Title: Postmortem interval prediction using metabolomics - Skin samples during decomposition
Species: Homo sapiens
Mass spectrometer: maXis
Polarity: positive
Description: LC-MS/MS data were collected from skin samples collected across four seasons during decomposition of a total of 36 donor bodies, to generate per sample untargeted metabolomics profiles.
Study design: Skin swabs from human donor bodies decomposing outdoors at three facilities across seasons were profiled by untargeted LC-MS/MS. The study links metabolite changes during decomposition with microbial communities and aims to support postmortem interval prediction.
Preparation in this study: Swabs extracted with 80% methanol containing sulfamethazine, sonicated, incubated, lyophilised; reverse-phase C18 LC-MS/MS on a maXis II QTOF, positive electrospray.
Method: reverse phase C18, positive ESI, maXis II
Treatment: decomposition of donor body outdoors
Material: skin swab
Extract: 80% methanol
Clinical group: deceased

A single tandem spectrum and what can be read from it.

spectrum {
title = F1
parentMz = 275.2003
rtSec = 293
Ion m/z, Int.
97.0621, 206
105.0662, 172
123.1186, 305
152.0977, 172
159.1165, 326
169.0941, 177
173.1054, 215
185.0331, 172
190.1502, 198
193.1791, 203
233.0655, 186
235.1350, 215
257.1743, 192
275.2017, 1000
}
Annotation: [M+H]+ of C18H26O2; best candidate, uncertain: Empenthrin, C#CC(OC(=O)C1C(C=C(C)C)C1(C)C)C(C)=CCC. Some main peaks are unassigned, so the spectrum may be mixed.
